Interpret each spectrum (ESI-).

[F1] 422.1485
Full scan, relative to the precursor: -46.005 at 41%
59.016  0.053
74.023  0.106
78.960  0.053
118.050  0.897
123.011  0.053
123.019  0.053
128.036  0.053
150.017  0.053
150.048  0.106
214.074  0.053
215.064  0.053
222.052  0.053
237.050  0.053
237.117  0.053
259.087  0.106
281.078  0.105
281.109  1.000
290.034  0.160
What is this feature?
Small ions: 118.050 C4H8NO3-, 74.023 C2H4NO2-. No confident formula. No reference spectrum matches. Retention 354 s.

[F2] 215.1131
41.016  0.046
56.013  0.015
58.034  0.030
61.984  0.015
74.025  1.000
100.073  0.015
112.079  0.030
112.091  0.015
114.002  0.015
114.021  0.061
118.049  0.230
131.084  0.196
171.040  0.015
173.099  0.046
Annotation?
Small ions: 74.025 C2H4NO2-. Often a marker: 74.025 (glycinate); isomers are possible. Ranked ion formulas (unconfirmed): C8H15N4O3- (score 0.13, explains 56%). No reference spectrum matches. The spectrum may be mixed. Retention 356 s.

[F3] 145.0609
56.997  0.500 [C2HO2- loss of C3H8N2O]
58.037  0.500
84.046  1.000 [C4H6NO- loss of CH3NO2]
What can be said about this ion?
Ion formula probably C5H9N2O3-. Retention 355 s.
Possible structures for C5H10N2O3 [M-H]- (probability): Glutamine, NC(=O)CCC(N)C(=O)O (0.11); not listed (0.89)

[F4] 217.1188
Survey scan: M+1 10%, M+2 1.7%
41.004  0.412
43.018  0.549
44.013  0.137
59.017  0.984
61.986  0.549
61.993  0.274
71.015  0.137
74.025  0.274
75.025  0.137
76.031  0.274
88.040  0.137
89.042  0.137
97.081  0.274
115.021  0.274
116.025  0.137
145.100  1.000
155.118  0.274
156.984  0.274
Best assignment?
The ion is C9H17N2O4-. Much of the strong signal is not assigned to this ion. Retention 355 s.

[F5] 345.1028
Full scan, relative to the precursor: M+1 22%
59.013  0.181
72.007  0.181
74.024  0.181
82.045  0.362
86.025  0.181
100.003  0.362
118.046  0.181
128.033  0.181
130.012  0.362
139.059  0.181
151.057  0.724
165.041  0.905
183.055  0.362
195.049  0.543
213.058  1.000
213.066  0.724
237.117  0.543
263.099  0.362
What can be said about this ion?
Ranked ion formulas (unconfirmed): C16H17N4O3S- (score 0.51, explains 88%). If right, neutral C16H18N4O3S, [M-H]-. If C16H17N4O3S-: assigned ions: 213.066 C12H9N2O2-, 213.058 C10H13O3S-, 195.049 C10H11O2S-, 165.041 C6H5N4O2-, 151.057 C9H11S-, 139.059 C8H11S-, 100.003 C3H2NO3-, 86.025 C3H4NO2-, 74.024 C2H4NO2-, 59.013 C2H3O2-. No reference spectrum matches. Retention 355 s.

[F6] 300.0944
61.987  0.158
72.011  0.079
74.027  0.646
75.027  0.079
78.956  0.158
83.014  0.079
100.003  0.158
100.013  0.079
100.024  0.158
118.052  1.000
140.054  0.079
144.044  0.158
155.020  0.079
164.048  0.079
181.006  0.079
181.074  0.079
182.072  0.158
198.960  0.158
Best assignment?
Small ions: 100.003 C3H2NO3-, 83.014 C4H3O2-. No confident formula. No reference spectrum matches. Retention 355 s.

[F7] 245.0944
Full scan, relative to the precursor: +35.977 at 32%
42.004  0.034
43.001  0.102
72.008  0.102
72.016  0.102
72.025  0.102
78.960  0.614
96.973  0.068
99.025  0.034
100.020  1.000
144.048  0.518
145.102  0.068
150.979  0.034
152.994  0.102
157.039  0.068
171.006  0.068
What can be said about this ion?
Small ions: 145.102 C11H13-, 72.008 C2H2NO2-. No confident formula. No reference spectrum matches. Retention 355 s.

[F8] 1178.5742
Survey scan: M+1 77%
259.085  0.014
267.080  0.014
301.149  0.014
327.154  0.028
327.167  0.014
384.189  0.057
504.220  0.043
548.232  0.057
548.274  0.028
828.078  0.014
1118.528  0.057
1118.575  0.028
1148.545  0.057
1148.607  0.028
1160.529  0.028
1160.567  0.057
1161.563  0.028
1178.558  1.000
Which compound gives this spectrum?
Precursor loses H2O to 1160.567. No confident formula. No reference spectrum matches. Retention 355 s.

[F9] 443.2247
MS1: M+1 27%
88.045  0.225
98.025  0.075 [C4H4NO2-]
118.047  0.075
159.083  0.075
179.051  0.075 [C13H7O-]
186.123  0.075 [C8H16N3O2-]
211.114  0.150
211.130  0.150
217.117  0.075
229.128  0.374 [C9H17N4O3-]
230.108  0.075
257.162  0.075 [C11H21N4O3- loss of C7H10N2O4]
259.011  0.075
300.158  0.075
301.144  0.075 [C7H21N6O7- loss of C11H10]
302.133  0.075 [C12H20N3O6- loss of C6H11N3O]
303.081  0.150
443.227  1.000 [C18H31N6O7- precursor]
Best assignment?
Tentatively CC(N)C(=O)NC(C)C(=O)NC(C)C(=O)NC(C)C(=O)NC(C)C(=O)NC(C)C(=O)O or a related isomer (C18H32N6O7, [M-H]-). A better scan would help confirm this. Retention 355 s.
Possible structures for C18H32N6O7 [M-H]- (probability): CC(N)C(=O)NC(C)C(=O)NC(C)C(=O)NC(C)C(=O)NC(C)C(=O)NC(C)C(=O)O (0.61); not listed (0.39)

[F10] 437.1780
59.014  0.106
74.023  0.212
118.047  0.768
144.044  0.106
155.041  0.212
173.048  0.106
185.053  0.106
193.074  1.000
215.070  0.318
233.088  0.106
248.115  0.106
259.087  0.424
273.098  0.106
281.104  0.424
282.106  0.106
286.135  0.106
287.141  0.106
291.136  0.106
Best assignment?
Small ions: 74.023 C2H4NO2-, 59.014 C2H3O2-. Often a marker: 74.023 (glycinate); isomers are possible. No confident formula. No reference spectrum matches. Retention 354 s.

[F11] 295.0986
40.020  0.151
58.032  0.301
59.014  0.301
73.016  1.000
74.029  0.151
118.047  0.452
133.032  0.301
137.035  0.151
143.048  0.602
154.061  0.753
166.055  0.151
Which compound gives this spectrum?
Precursor loses C5H7NO3 to 166.055. Small ions: 59.014 C2H3O2-, 40.020 C2H2N-. No confident formula. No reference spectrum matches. Retention 356 s.

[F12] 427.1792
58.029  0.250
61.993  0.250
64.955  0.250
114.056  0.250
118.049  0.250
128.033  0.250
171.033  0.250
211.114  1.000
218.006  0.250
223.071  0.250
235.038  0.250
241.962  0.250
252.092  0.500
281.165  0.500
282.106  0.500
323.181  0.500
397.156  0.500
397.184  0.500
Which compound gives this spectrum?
Small ions: 114.056 C5H8NO2-, 58.029 C2H4NO-. No confident formula. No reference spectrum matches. Retention 356 s.

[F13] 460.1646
71.013  0.013
74.024  0.106 [C2H4NO2-]
89.023  0.052 [C3H5O3-]
113.025  0.017
118.050  1.000 [C4H8NO3-]
119.031  0.017
130.085  0.117 [C6H12NO2-]
143.034  0.013
161.047  0.017
179.054  0.091 [C6H11O6-]
196.073  0.017
327.167  0.035
341.108  0.100 [C12H21O11- loss of C4H9NO3]
447.202  0.013
Which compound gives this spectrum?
Ion formula probably C16H30NO14-. Retention 356 s.

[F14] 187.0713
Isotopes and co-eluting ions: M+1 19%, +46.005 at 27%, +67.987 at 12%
74.024  1.000 [C2H4NO2- loss of C5H7NO2]
118.027  0.132
Best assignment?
Ion formula probably C7H11N2O4-. Another ion of the same compound would help confirm this. Retention 354 s.

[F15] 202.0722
43.021  0.051
44.999  0.153 [CHO2- loss of C7H11NO3]
57.035  0.102 [C3H5O- loss of C5H7NO4]
58.029  0.102 [C2H4NO- loss of C6H8O4]
60.989  0.051
72.044  0.433 [C3H6NO- loss of C5H6O4]
74.025  1.000 [C2H4NO2- loss of C6H8O3]
87.045  0.051 [C4H7O2- loss of C4H5NO3]
96.041  0.525
107.052  0.051
118.053  0.644
140.029  0.153
140.068  0.102
Best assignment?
Ion formula probably C8H12NO5-. Likely class: Carboxylic acids and derivatives. Retention 354 s.
Possible structures for C8H13NO5 [M-H]- (probability): 3-hydroxy-2-(3-oxobutanoylamino)butanoic acid, CC(=O)CC(=O)NC(C(=O)O)C(C)O (0.41); 2-(diacetylamino)-3-hydroxybutanoic acid, CC(=O)N(C(C)=O)C(C(=O)O)C(C)O (0.07); not listed (0.52)

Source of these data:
Sample origin: Homo sapiens
Instrument: ABI Sciex 6600 TripleTOF
Study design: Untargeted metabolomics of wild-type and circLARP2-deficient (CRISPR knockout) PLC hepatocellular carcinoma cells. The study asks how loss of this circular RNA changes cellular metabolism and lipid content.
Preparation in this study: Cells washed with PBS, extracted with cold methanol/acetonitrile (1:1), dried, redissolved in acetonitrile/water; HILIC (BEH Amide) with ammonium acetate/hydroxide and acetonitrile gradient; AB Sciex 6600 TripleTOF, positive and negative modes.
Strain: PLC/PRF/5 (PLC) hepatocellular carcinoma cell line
Material: Cultured cells
Genotype: circLARP2 knockout
Run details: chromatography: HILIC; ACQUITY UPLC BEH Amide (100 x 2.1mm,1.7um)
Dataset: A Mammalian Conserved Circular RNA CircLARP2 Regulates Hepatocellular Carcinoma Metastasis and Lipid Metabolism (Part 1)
